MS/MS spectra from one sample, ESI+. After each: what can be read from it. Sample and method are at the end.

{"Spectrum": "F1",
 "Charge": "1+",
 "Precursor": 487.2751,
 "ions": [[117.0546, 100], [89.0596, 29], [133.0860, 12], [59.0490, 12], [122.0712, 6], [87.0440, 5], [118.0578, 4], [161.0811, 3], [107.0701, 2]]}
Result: Fragments: 133.0860 C6H13O3+, 117.0546 C5H9O3+, 89.0596 C4H9O2+, 59.0490 C3H7O+. [M+H]+ of C21H42O12; best candidate, uncertain: COC(=O)COCCOCCOCCOCCOCCOCCOCCOCCOCCO. Class: Carboxylic acids and derivatives. Confidence 0.63. RT 7.3 min.
Candidates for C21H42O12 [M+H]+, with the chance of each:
COC(=O)COCCOCCOCCOCCOCCOCCOCCOCCOCCO, p=63%
O=C(O)CCOCCOCCOCCOCCOCCOCCOCCOCCOCCO, p=7%
other, p=30%

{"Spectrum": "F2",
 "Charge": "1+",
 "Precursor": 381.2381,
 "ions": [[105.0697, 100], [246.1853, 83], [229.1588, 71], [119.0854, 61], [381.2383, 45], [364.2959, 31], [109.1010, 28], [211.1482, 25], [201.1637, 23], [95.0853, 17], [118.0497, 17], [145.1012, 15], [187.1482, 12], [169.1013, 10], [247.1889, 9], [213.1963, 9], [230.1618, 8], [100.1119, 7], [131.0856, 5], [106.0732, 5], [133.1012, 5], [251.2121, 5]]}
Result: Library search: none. Ranked ion formulas (unconfirmed): C20H33N2O5+ 0.47. Small ions: 119.0854 C9H11+, 118.0497 C4H8NO3+, 109.1010 C8H13+, 105.0697 C8H9+, 95.0853 C7H11+. RT 8.2 min.

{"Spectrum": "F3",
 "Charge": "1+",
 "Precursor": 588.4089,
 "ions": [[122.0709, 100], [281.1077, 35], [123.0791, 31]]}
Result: [M+Na]+ of C30H55N5O5; best candidate, uncertain: O=C1CCCCCNC(=O)CCCCCNC(=O)CCCCCNC(=O)CCCCCNC(=O)CCCCCN1. Another ion of the same compound would help confirm this. Confidence 0.53. RT 7.7 min.

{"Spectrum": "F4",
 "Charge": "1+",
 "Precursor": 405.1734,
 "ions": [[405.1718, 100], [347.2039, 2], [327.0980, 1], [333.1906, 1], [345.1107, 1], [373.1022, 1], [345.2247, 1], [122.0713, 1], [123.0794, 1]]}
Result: Ion formula probably C16H30NaO10+. Another ion of the same compound would help confirm this. RT 7.4 min.

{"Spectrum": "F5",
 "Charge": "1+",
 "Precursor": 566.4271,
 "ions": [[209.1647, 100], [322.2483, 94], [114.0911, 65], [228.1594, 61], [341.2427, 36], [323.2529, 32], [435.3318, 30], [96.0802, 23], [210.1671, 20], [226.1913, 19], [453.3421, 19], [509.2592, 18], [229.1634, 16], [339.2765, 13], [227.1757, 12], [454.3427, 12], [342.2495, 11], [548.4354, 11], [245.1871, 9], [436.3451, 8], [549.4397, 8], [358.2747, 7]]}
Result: Assigned ions: 322.2483 C18H32N3O2+, 209.1647 C12H21N2O+. Ion formula probably C30H56N5O5+. Confidence 0.64. RT 7.7 min.
Candidates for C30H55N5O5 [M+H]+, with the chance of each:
O=C1CCCCCNC(=O)CCCCCNC(=O)CCCCCNC(=O)CCCCCNC(=O)CCCCCN1, p=11%
N#CCCCCCNC(=O)CCCCCNC(=O)CCCCCNC(=O)CCCCCNC(=O)CCCCCO (in silico), p=7%
other, p=82%

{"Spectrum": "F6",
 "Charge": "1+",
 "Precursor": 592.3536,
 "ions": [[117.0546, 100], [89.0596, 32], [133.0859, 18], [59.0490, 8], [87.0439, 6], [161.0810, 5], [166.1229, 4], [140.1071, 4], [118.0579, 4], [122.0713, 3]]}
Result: [M+NH4]+ of C25H50O14, probably COC(=O)COCCOCCOCCOCCOCCOCCOCCOCCOCCOCCOCCO. Class: Carboxylic acids and derivatives. Confidence 0.73. RT 8.1 min.
Candidates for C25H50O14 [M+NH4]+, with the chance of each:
COC(=O)COCCOCCOCCOCCOCCOCCOCCOCCOCCOCCOCCO, p=73%
other, p=27%

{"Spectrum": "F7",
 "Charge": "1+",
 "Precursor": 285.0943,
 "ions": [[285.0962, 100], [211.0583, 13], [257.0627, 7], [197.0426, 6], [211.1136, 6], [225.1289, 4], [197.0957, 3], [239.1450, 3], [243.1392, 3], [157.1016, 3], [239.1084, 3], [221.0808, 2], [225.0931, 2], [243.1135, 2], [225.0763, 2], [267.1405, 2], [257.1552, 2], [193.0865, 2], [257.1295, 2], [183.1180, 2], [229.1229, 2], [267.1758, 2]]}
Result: Probably not a sample metabolite as such: calcium adduct ion, CaC11H21N2O2S+. Confidence 0.57. RT 8.4 min.

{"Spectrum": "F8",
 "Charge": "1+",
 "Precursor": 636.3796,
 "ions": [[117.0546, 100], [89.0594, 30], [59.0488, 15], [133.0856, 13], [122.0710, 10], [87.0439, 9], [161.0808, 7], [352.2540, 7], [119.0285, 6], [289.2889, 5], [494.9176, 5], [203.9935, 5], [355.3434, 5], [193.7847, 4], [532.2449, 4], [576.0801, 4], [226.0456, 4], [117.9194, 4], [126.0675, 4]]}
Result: Fragments: 117.0546 C5H9O3+, 89.0594 C4H9O2+, 59.0488 C3H7O+. [M+NH4]+ of C27H54O15, probably COC(=O)COCCOCCOCCOCCOCCOCCOCCOCCOCCOCCOCCOCCO. Class: Carboxylic acids and derivatives. Confidence 0.72. RT 8.4 min.
Candidates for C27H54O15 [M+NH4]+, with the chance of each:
COC(=O)COCCOCCOCCOCCOCCOCCOCCOCCOCCOCCOCCOCCO, p=72%
O=C(O)CCOCCOCCOCCOCCOCCOCCOCCOCCOCCOCCOCCOCCO, p=6%
other, p=22%

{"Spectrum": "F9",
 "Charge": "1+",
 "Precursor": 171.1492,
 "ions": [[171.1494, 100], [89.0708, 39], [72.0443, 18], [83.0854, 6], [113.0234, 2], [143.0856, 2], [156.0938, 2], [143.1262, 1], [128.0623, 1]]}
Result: Assigned ions: 89.0708 C3H9N2O+, 83.0854 C6H11+, 72.0443 C3H6NO+. Likely formula C9H18N2O ([M+H]+, ion C9H19N2O+). Confidence 0.89. RT 7.6 min.
Candidates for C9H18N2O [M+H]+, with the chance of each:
3-Cyclohexyl-1,1-dimethylurea, CN(C)C(=O)NC1CCCCC1, p=28%
other, p=72%

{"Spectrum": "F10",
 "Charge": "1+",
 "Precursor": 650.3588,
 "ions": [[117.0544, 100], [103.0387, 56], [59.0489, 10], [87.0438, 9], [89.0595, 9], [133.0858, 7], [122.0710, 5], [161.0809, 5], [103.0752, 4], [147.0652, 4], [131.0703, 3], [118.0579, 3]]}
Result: [M+NH4]+ of C27H52O16, probably COC(=O)COCCOCCOCCOCCOCCOCCOCCOCCOCCOCCOCCOCC(=O)O. Class: Carboxylic acids and derivatives. Confidence 0.71. RT 8.6 min.
Candidates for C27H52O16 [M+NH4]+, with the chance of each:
COC(=O)COCCOCCOCCOCCOCCOCCOCCOCCOCCOCCOCCOCC(=O)O, p=71%
other, p=29%

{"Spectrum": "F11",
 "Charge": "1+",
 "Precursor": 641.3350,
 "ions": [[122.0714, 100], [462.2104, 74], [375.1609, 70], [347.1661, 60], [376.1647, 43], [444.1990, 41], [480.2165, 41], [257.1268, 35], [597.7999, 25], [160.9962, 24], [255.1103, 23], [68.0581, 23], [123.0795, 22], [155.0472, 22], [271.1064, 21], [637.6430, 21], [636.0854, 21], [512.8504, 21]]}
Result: Ion formula C27H54NaO15+; adduct and structure open. Another ion of the same compound would help confirm this. RT 8.3 min.

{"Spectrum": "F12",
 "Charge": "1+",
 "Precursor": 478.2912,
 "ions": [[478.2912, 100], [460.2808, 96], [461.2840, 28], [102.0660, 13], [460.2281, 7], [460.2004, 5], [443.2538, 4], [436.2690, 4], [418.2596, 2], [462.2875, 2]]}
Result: Peaks explained: 460.2808 C25H38N3O5+, 443.2538 C25H35N2O5+, 102.0660 C3H8N3O+. Likely formula C25H39N3O6 ([M+H]+, ion C25H40N3O6+). Confidence 0.87. RT 8.5 min.

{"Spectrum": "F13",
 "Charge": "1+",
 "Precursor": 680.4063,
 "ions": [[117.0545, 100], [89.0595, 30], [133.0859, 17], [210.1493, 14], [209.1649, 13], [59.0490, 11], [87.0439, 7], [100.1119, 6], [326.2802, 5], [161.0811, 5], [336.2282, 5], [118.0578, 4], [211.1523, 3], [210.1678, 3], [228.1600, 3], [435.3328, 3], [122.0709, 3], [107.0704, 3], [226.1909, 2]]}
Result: Assigned ions: 117.0545 C5H9O3+, 89.0595 C4H9O2+. Tentatively COC(=O)COCCOCCOCCOCCOCCOCCOCCOCCOCCOCCOCCOCCOCCO or a related isomer (C29H58O16, [M+NH4]+). Confidence 0.51. RT 8.7 min.
Candidates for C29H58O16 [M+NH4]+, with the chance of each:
COC(=O)COCCOCCOCCOCCOCCOCCOCCOCCOCCOCCOCCOCCOCCO, p=35%
other, p=65%

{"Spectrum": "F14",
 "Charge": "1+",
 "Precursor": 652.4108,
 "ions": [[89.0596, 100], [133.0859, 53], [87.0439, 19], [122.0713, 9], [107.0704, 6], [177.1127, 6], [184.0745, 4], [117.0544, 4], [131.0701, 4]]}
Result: Assigned ions: 133.0859 C6H13O3+, 107.0704 C4H11O3+, 89.0596 C4H9O2+, 87.0439 C4H7O2+. [M+NH4]+ of C28H58O15, probably HO-PEG14-OH, OCCOCCOCCOCCOCCOCCOCCOCCOCCOCCOCCOCCOCCOCCO. Class: Organooxygen compounds. Confidence 0.86. RT 7.5 min.
Candidates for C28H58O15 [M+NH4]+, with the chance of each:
HO-PEG14-OH, OCCOCCOCCOCCOCCOCCOCCOCCOCCOCCOCCOCCOCCOCCO, p=86%
other, p=14%

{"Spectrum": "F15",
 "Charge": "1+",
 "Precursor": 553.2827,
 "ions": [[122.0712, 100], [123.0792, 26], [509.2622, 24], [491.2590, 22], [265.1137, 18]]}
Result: Ion formula C23H46NaO13+; adduct and structure open. Another ion of the same compound would help confirm this. RT 7.7 min.

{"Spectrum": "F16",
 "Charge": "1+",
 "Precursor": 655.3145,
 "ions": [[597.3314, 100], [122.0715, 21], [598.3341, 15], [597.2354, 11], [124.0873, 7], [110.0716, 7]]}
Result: Ion formula C27H52NaO16+; adduct and structure open. Another ion of the same compound would help confirm this. RT 8.6 min.

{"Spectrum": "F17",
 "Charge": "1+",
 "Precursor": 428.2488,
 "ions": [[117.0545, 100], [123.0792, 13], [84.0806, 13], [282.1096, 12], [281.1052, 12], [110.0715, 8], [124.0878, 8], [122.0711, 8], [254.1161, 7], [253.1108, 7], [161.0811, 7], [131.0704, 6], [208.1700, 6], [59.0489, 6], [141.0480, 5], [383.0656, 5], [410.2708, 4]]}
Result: Likely formula C18H34O10 ([M+NH4]+, ion C18H38NO10+). A better scan would help confirm this. Confidence 0.77. RT 7.6 min.
Candidates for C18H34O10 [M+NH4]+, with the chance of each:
CCOC(=O)CCOCCOCCOCCOCCOCCOCC(=O)OC, p=31%
other, p=69%

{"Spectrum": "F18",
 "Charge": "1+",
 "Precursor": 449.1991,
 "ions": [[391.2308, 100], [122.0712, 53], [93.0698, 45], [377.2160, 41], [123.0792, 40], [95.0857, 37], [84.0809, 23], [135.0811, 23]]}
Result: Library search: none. No confident formula. Small ions: 122.0712 C6H8N3+, 95.0857 C7H11+, 93.0698 C7H9+, 84.0809 C5H10N+. RT 7.9 min.

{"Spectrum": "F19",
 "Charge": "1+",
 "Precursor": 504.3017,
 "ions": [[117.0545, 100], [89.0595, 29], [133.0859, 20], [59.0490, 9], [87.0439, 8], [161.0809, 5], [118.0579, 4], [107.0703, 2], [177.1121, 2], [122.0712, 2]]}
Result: Assigned ions: 133.0859 C6H13O3+, 117.0545 C5H9O3+, 89.0595 C4H9O2+, 59.0490 C3H7O+. [M+NH4]+ of C21H42O12, probably COC(=O)COCCOCCOCCOCCOCCOCCOCCOCCOCCO. Class: Carboxylic acids and derivatives. Confidence 0.79. RT 7.3 min.
Candidates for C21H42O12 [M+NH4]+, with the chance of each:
COC(=O)COCCOCCOCCOCCOCCOCCOCCOCCOCCO, p=79%
other, p=21%

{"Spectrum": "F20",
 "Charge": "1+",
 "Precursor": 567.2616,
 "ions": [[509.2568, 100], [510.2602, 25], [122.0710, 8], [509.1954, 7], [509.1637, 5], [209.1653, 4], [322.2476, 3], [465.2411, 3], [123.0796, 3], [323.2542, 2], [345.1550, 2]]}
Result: [M+Na]+ of C23H44O14; best candidate, uncertain: COC(=O)COCCOCCOCCOCCOCCOCCOCCOCCOCCOCC(=O)O. Class: Carboxylic acids and derivatives. Another ion of the same compound would help confirm this. Confidence 0.58. RT 7.9 min.

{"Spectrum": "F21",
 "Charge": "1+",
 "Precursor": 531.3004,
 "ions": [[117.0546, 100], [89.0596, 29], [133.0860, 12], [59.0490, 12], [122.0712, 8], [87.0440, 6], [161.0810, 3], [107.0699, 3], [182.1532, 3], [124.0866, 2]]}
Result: Peaks explained: 133.0860 C6H13O3+, 117.0546 C5H9O3+, 89.0596 C4H9O2+, 59.0490 C3H7O+. [M+H]+ of C23H46O13; best candidate, uncertain: COC(=O)COCCOCCOCCOCCOCCOCCOCCOCCOCCOCCO. Class: Carboxylic acids and derivatives. Confidence 0.68. RT 7.7 min.
Candidates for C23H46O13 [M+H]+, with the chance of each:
COC(=O)COCCOCCOCCOCCOCCOCCOCCOCCOCCOCCO, p=68%
O=C(O)CCOCCOCCOCCOCCOCCOCCOCCOCCOCCOCCO, p=3%
other, p=29%

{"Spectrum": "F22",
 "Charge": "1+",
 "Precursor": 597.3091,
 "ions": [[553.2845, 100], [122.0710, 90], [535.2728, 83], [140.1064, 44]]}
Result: Ion formula C25H50NaO14+; adduct and structure open. Class: Carboxylic acids and derivatives. Another ion of the same compound would help confirm this. Confidence 0.98. RT 8.1 min.

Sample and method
Source given for the study: environmental samples
Mass spectrometer: Q Exactive
Preparation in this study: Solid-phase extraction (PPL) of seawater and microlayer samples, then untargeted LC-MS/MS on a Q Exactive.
Extract: solid-phase extraction (PPL)
Setting: seaspray mesocosm
Material: total organic matter
Dataset: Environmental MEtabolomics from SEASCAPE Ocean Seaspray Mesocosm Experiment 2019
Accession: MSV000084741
